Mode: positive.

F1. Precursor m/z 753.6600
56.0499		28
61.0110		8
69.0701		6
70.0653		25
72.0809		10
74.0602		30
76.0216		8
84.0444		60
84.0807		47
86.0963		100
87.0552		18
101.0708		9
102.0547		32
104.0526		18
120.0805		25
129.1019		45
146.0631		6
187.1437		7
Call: Low-mass fragments fit 129.1019 C6H13N2O+, 120.0805 C8H10N+, 102.0547 C4H8NO2+, 101.0708 C4H9N2O+, 87.0552 C3H7N2O+, 86.0963 C5H12N+, 84.0807 C5H10N+, 84.0444 C4H6NO+, 74.0602 C3H8NO+, 72.0809 C4H10N+, 70.0653 C4H8N+, 69.0701 C5H9+, 56.0499 C3H6N+. Possible markers: 120.0805 (phenylalanine immonium), 86.0963 (leucine or isoleucine immonium), 84.0807 (lysine or pipecolate immonium). No formula scored well. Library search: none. Eluted at 4.0 min.

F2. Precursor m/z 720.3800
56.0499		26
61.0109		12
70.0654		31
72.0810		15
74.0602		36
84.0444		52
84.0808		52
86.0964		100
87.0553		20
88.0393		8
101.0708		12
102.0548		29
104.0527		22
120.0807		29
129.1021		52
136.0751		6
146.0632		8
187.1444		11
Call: Low-mass fragments fit 129.1021 C6H13N2O+, 120.0807 C8H10N+, 102.0548 C4H8NO2+, 101.0708 C4H9N2O+, 88.0393 C3H6NO2+, 87.0553 C3H7N2O+, 86.0964 C5H12N+, 84.0808 C5H10N+, 84.0444 C4H6NO+, 74.0602 C3H8NO+, 72.0810 C4H10N+, 70.0654 C4H8N+, 56.0499 C3H6N+. Possible markers: 120.0807 (phenylalanine immonium), 86.0964 (leucine or isoleucine immonium), 84.0808 (lysine or pipecolate immonium). No formula scored well. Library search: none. Eluted at 4.0 min.

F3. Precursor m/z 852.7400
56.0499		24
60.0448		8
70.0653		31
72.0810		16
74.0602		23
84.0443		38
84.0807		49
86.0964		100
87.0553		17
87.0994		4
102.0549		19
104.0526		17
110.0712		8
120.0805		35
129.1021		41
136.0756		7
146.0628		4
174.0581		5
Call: Low-mass fragments fit 136.0756 C8H10NO+, 129.1021 C6H13N2O+, 120.0805 C8H10N+, 110.0712 C5H8N3+, 102.0549 C4H8NO2+, 87.0553 C3H7N2O+, 86.0964 C5H12N+, 84.0807 C5H10N+, 84.0443 C4H6NO+, 74.0602 C3H8NO+, 72.0810 C4H10N+, 70.0653 C4H8N+, 60.0448 C2H6NO+, 56.0499 C3H6N+. Possible markers: 120.0805 (phenylalanine immonium), 86.0964 (leucine or isoleucine immonium), 84.0807 (lysine or pipecolate immonium). No formula scored well. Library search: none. Eluted at 4.3 min.

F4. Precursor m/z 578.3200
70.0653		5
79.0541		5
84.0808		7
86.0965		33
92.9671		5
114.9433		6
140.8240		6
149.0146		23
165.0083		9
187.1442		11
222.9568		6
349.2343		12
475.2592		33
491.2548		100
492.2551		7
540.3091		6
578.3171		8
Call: Low-mass fragments fit 86.0965 C5H12N+, 84.0808 C5H10N+, 79.0541 C6H7+, 70.0653 C4H8N+. Possible markers: 86.0965 (leucine or isoleucine immonium). No formula scored well. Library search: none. Eluted at 4.2 min.

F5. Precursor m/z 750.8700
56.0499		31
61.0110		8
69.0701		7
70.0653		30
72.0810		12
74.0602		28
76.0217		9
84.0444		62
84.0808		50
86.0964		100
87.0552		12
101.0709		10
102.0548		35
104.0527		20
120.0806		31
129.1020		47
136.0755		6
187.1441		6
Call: Low-mass fragments fit 136.0755 C8H10NO+, 129.1020 C6H13N2O+, 120.0806 C8H10N+, 102.0548 C4H8NO2+, 101.0709 C4H9N2O+, 87.0552 C3H7N2O+, 86.0964 C5H12N+, 84.0808 C5H10N+, 84.0444 C4H6NO+, 74.0602 C3H8NO+, 72.0810 C4H10N+, 70.0653 C4H8N+, 69.0701 C5H9+, 56.0499 C3H6N+. Possible markers: 120.0806 (phenylalanine immonium), 86.0964 (leucine or isoleucine immonium), 84.0808 (lysine or pipecolate immonium). No formula scored well. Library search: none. Eluted at 4.0 min.

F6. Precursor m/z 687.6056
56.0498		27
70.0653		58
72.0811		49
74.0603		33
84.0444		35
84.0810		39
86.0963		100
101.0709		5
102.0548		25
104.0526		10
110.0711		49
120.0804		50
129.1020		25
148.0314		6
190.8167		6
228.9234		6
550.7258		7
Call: Low-mass fragments fit 129.1020 C6H13N2O+, 120.0804 C8H10N+, 110.0711 C5H8N3+, 102.0548 C4H8NO2+, 101.0709 C4H9N2O+, 86.0963 C5H12N+, 84.0810 C5H10N+, 84.0444 C4H6NO+, 74.0603 C3H8NO+, 72.0811 C4H10N+, 70.0653 C4H8N+, 56.0498 C3H6N+. Possible markers: 120.0804 (phenylalanine immonium), 110.0711 (histidine immonium), 86.0963 (leucine or isoleucine immonium). No formula scored well. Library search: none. Eluted at 4.3 min.

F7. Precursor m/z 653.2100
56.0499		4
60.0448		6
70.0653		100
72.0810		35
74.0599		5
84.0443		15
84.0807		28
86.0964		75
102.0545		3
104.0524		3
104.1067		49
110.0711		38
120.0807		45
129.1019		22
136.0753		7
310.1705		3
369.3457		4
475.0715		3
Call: Low-mass fragments fit 136.0753 C8H10NO+, 129.1019 C6H13N2O+, 120.0807 C8H10N+, 110.0711 C5H8N3+, 104.1067 C5H14NO+, 86.0964 C5H12N+, 84.0807 C5H10N+, 84.0443 C4H6NO+, 74.0599 C3H8NO+, 72.0810 C4H10N+, 70.0653 C4H8N+, 60.0448 C2H6NO+. Possible markers: 120.0807 (phenylalanine immonium), 110.0711 (histidine immonium), 104.1067 (choline). No formula scored well. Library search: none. Eluted at 4.4 min.

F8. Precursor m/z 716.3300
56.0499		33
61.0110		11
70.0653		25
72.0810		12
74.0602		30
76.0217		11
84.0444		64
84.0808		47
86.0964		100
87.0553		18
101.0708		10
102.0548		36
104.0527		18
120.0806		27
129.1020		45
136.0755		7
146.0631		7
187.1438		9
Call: Low-mass fragments fit 136.0755 C8H10NO+, 129.1020 C6H13N2O+, 120.0806 C8H10N+, 102.0548 C4H8NO2+, 101.0708 C4H9N2O+, 87.0553 C3H7N2O+, 86.0964 C5H12N+, 84.0808 C5H10N+, 84.0444 C4H6NO+, 74.0602 C3H8NO+, 72.0810 C4H10N+, 70.0653 C4H8N+, 56.0499 C3H6N+. Possible markers: 120.0806 (phenylalanine immonium), 86.0964 (leucine or isoleucine immonium), 84.0808 (lysine or pipecolate immonium). Candidate ion formulas, none certain: C39H50N5O4S2+, score 0.09. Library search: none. Eluted at 4.0 min.

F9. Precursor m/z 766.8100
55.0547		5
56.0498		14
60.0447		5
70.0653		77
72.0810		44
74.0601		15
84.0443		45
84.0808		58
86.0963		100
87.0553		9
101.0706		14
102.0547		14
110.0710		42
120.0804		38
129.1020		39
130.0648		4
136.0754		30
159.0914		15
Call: Low-mass fragments fit 159.0914 C10H11N2+, 136.0754 C8H10NO+, 129.1020 C6H13N2O+, 120.0804 C8H10N+, 110.0710 C5H8N3+, 102.0547 C4H8NO2+, 101.0706 C4H9N2O+, 87.0553 C3H7N2O+, 86.0963 C5H12N+, 84.0808 C5H10N+, 84.0443 C4H6NO+, 74.0601 C3H8NO+, 72.0810 C4H10N+, 70.0653 C4H8N+, 56.0498 C3H6N+. Possible markers: 136.0754 (tyrosine immonium), 120.0804 (phenylalanine immonium), 110.0710 (histidine immonium). No formula scored well. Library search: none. Eluted at 4.5 min.

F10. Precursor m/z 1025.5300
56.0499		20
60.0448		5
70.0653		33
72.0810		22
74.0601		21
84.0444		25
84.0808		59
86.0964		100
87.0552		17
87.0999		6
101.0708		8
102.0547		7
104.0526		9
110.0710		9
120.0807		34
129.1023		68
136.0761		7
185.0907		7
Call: Low-mass fragments fit 136.0761 C8H10NO+, 129.1023 C6H13N2O+, 120.0807 C8H10N+, 110.0710 C5H8N3+, 102.0547 C4H8NO2+, 101.0708 C4H9N2O+, 87.0552 C3H7N2O+, 86.0964 C5H12N+, 84.0808 C5H10N+, 84.0444 C4H6NO+, 74.0601 C3H8NO+, 72.0810 C4H10N+, 70.0653 C4H8N+, 60.0448 C2H6NO+, 56.0499 C3H6N+. Possible markers: 120.0807 (phenylalanine immonium), 86.0964 (leucine or isoleucine immonium), 84.0808 (lysine or pipecolate immonium). No formula scored well. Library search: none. Eluted at 4.4 min.

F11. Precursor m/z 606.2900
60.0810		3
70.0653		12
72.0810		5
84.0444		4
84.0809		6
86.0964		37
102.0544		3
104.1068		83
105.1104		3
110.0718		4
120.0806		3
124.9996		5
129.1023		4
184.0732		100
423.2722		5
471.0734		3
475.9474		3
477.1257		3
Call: Low-mass fragments fit 104.1068 C5H14NO+, 86.0964 C5H12N+, 84.0809 C5H10N+, 72.0810 C4H10N+, 70.0653 C4H8N+. Possible markers: 104.1068 (choline). No formula scored well. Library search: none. Eluted at 4.0 min.

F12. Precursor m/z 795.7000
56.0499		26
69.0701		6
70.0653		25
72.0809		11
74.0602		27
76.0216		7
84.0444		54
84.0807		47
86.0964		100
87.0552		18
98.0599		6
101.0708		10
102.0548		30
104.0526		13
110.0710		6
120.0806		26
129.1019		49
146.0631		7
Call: Low-mass fragments fit 129.1019 C6H13N2O+, 120.0806 C8H10N+, 110.0710 C5H8N3+, 102.0548 C4H8NO2+, 101.0708 C4H9N2O+, 98.0599 C5H8NO+, 87.0552 C3H7N2O+, 86.0964 C5H12N+, 84.0807 C5H10N+, 84.0444 C4H6NO+, 74.0602 C3H8NO+, 72.0809 C4H10N+, 70.0653 C4H8N+, 69.0701 C5H9+, 56.0499 C3H6N+. Possible markers: 120.0806 (phenylalanine immonium), 86.0964 (leucine or isoleucine immonium), 84.0807 (lysine or pipecolate immonium). No formula scored well. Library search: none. Eluted at 4.0 min.

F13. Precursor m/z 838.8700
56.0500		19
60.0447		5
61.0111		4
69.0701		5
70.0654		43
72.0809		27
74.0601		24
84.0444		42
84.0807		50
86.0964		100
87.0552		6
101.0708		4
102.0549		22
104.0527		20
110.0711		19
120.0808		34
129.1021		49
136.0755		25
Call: Low-mass fragments fit 136.0755 C8H10NO+, 129.1021 C6H13N2O+, 120.0808 C8H10N+, 110.0711 C5H8N3+, 102.0549 C4H8NO2+, 87.0552 C3H7N2O+, 86.0964 C5H12N+, 84.0807 C5H10N+, 84.0444 C4H6NO+, 74.0601 C3H8NO+, 72.0809 C4H10N+, 70.0654 C4H8N+, 69.0701 C5H9+, 56.0500 C3H6N+. Possible markers: 136.0755 (tyrosine immonium), 120.0808 (phenylalanine immonium), 110.0711 (histidine immonium). No formula scored well. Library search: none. Eluted at 4.4 min.

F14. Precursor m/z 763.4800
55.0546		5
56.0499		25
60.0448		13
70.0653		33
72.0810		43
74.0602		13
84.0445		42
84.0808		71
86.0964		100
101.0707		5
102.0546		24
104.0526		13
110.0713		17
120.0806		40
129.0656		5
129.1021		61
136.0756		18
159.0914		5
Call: Low-mass fragments fit 159.0914 C10H11N2+, 136.0756 C8H10NO+, 129.1021 C6H13N2O+, 129.0656 C5H9N2O2+, 120.0806 C8H10N+, 110.0713 C5H8N3+, 102.0546 C4H8NO2+, 101.0707 C4H9N2O+, 86.0964 C5H12N+, 84.0808 C5H10N+, 84.0445 C4H6NO+, 74.0602 C3H8NO+, 72.0810 C4H10N+, 70.0653 C4H8N+, 60.0448 C2H6NO+, 56.0499 C3H6N+, 55.0546 C4H7+. Possible markers: 136.0756 (tyrosine immonium), 120.0806 (phenylalanine immonium), 110.0713 (histidine immonium). No formula scored well. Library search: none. Eluted at 4.4 min.

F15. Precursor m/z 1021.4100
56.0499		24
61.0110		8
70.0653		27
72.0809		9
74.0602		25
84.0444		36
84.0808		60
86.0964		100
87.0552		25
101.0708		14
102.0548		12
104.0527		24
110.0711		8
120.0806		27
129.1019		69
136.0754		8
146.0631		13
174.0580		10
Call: Low-mass fragments fit 136.0754 C8H10NO+, 129.1019 C6H13N2O+, 120.0806 C8H10N+, 110.0711 C5H8N3+, 102.0548 C4H8NO2+, 101.0708 C4H9N2O+, 87.0552 C3H7N2O+, 86.0964 C5H12N+, 84.0808 C5H10N+, 84.0444 C4H6NO+, 74.0602 C3H8NO+, 72.0809 C4H10N+, 70.0653 C4H8N+, 56.0499 C3H6N+. Possible markers: 120.0806 (phenylalanine immonium), 86.0964 (leucine or isoleucine immonium), 84.0808 (lysine or pipecolate immonium). No formula scored well. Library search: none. Eluted at 4.1 min.

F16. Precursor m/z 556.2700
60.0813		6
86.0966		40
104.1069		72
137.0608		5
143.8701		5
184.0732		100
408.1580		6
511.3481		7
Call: Low-mass fragments fit 104.1069 C5H14NO+, 86.0966 C5H12N+, 60.0813 C3H10N+. Possible markers: 104.1069 (choline). Candidate ion formulas, none certain: C34H38NO6+, score 0.08. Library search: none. Eluted at 4.3 min.

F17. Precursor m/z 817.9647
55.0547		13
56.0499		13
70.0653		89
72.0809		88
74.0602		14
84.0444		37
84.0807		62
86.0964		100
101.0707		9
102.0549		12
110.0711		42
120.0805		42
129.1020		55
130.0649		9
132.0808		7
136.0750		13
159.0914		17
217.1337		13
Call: Low-mass fragments fit 159.0914 C10H11N2+, 132.0808 C9H10N+, 130.0649 C9H8N+, 129.1020 C6H13N2O+, 120.0805 C8H10N+, 110.0711 C5H8N3+, 102.0549 C4H8NO2+, 101.0707 C4H9N2O+, 86.0964 C5H12N+, 84.0807 C5H10N+, 84.0444 C4H6NO+, 74.0602 C3H8NO+, 72.0809 C4H10N+, 70.0653 C4H8N+, 56.0499 C3H6N+, 55.0547 C4H7+. Possible markers: 159.0914 (tryptophan immonium), 120.0805 (phenylalanine immonium), 110.0711 (histidine immonium). No formula scored well. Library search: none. Eluted at 4.4 min.

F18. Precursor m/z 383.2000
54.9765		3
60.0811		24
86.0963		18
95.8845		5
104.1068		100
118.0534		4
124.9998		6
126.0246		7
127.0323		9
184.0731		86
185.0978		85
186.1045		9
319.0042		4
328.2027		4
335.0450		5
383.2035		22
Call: Low-mass fragments fit 104.1068 C5H14NO+, 86.0963 C5H12N+, 60.0811 C3H10N+. Possible markers: 104.1068 (choline). No formula scored well. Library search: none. Eluted at 3.8 min.

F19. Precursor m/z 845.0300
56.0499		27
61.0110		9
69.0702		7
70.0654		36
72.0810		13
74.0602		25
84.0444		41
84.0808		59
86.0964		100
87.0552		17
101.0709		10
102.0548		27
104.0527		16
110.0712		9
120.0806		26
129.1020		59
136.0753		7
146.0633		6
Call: Low-mass fragments fit 136.0753 C8H10NO+, 129.1020 C6H13N2O+, 120.0806 C8H10N+, 110.0712 C5H8N3+, 102.0548 C4H8NO2+, 101.0709 C4H9N2O+, 87.0552 C3H7N2O+, 86.0964 C5H12N+, 84.0808 C5H10N+, 84.0444 C4H6NO+, 74.0602 C3H8NO+, 72.0810 C4H10N+, 70.0654 C4H8N+, 69.0702 C5H9+, 56.0499 C3H6N+. Possible markers: 120.0806 (phenylalanine immonium), 86.0964 (leucine or isoleucine immonium), 84.0808 (lysine or pipecolate immonium). No formula scored well. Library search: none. Eluted at 4.1 min.

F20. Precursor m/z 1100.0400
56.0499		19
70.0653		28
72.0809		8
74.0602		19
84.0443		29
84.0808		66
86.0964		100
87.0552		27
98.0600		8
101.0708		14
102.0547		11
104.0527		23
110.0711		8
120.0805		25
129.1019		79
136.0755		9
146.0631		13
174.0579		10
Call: Low-mass fragments fit 136.0755 C8H10NO+, 129.1019 C6H13N2O+, 120.0805 C8H10N+, 110.0711 C5H8N3+, 102.0547 C4H8NO2+, 101.0708 C4H9N2O+, 98.0600 C5H8NO+, 87.0552 C3H7N2O+, 86.0964 C5H12N+, 84.0808 C5H10N+, 84.0443 C4H6NO+, 74.0602 C3H8NO+, 72.0809 C4H10N+, 70.0653 C4H8N+, 56.0499 C3H6N+. Possible markers: 120.0805 (phenylalanine immonium), 86.0964 (leucine or isoleucine immonium), 84.0808 (lysine or pipecolate immonium). No formula scored well. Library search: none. Eluted at 4.2 min.

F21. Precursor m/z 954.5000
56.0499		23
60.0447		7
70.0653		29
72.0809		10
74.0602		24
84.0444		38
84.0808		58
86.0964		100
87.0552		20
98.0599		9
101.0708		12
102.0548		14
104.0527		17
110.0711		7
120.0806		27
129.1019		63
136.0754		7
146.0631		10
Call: Low-mass fragments fit 136.0754 C8H10NO+, 129.1019 C6H13N2O+, 120.0806 C8H10N+, 110.0711 C5H8N3+, 102.0548 C4H8NO2+, 101.0708 C4H9N2O+, 98.0599 C5H8NO+, 87.0552 C3H7N2O+, 86.0964 C5H12N+, 84.0808 C5H10N+, 84.0444 C4H6NO+, 74.0602 C3H8NO+, 72.0809 C4H10N+, 70.0653 C4H8N+, 60.0447 C2H6NO+, 56.0499 C3H6N+. Possible markers: 120.0806 (phenylalanine immonium), 86.0964 (leucine or isoleucine immonium), 84.0808 (lysine or pipecolate immonium). No formula scored well. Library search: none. Eluted at 4.0 min.

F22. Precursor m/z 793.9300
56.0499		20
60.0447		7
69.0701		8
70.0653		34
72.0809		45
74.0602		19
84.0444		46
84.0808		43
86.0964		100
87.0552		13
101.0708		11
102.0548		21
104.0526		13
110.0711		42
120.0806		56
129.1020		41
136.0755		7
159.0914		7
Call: Low-mass fragments fit 159.0914 C10H11N2+, 136.0755 C8H10NO+, 129.1020 C6H13N2O+, 120.0806 C8H10N+, 110.0711 C5H8N3+, 102.0548 C4H8NO2+, 101.0708 C4H9N2O+, 87.0552 C3H7N2O+, 86.0964 C5H12N+, 84.0808 C5H10N+, 84.0444 C4H6NO+, 74.0602 C3H8NO+, 72.0809 C4H10N+, 70.0653 C4H8N+, 69.0701 C5H9+, 60.0447 C2H6NO+, 56.0499 C3H6N+. Possible markers: 120.0806 (phenylalanine immonium), 110.0711 (histidine immonium), 86.0964 (leucine or isoleucine immonium). No formula scored well. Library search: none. Eluted at 4.4 min.

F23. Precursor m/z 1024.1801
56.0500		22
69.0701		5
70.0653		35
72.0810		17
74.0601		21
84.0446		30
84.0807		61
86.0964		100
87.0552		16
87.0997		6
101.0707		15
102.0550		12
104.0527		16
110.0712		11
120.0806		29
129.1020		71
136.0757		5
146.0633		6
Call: Low-mass fragments fit 136.0757 C8H10NO+, 129.1020 C6H13N2O+, 120.0806 C8H10N+, 110.0712 C5H8N3+, 102.0550 C4H8NO2+, 101.0707 C4H9N2O+, 87.0552 C3H7N2O+, 86.0964 C5H12N+, 84.0807 C5H10N+, 84.0446 C4H6NO+, 74.0601 C3H8NO+, 72.0810 C4H10N+, 70.0653 C4H8N+, 69.0701 C5H9+, 56.0500 C3H6N+. Possible markers: 120.0806 (phenylalanine immonium), 86.0964 (leucine or isoleucine immonium), 84.0807 (lysine or pipecolate immonium). No formula scored well. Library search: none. Eluted at 4.3 min.

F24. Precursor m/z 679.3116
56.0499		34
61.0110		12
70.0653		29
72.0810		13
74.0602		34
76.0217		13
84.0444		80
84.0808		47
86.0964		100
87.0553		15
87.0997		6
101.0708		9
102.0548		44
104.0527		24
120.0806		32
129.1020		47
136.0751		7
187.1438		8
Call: Low-mass fragments fit 129.1020 C6H13N2O+, 120.0806 C8H10N+, 102.0548 C4H8NO2+, 101.0708 C4H9N2O+, 87.0553 C3H7N2O+, 86.0964 C5H12N+, 84.0808 C5H10N+, 84.0444 C4H6NO+, 74.0602 C3H8NO+, 72.0810 C4H10N+, 70.0653 C4H8N+, 56.0499 C3H6N+. Possible markers: 120.0806 (phenylalanine immonium), 86.0964 (leucine or isoleucine immonium), 84.0808 (lysine or pipecolate immonium). No formula scored well. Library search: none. Eluted at 4.0 min.

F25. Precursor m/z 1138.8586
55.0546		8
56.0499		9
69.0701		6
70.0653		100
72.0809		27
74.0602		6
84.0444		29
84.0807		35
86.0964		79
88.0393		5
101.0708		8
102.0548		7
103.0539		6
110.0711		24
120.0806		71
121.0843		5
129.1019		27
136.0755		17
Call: Low-mass fragments fit 136.0755 C8H10NO+, 129.1019 C6H13N2O+, 120.0806 C8H10N+, 110.0711 C5H8N3+, 103.0539 C8H7+, 102.0548 C4H8NO2+, 101.0708 C4H9N2O+, 88.0393 C3H6NO2+, 86.0964 C5H12N+, 84.0807 C5H10N+, 84.0444 C4H6NO+, 74.0602 C3H8NO+, 72.0809 C4H10N+, 70.0653 C4H8N+, 69.0701 C5H9+, 56.0499 C3H6N+, 55.0546 C4H7+. Possible markers: 136.0755 (tyrosine immonium), 120.0806 (phenylalanine immonium), 110.0711 (histidine immonium). No formula scored well. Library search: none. Eluted at 4.5 min.

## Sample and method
Organism or sample type: Mus musculus
Acquired on: Q Exactive
Preparation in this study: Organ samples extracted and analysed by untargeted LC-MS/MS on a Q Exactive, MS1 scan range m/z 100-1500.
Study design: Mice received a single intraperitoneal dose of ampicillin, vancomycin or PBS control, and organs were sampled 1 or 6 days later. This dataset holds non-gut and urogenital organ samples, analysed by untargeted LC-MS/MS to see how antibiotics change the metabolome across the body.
Sex: female
Title: ABX 3D Mouse Plates 22-28
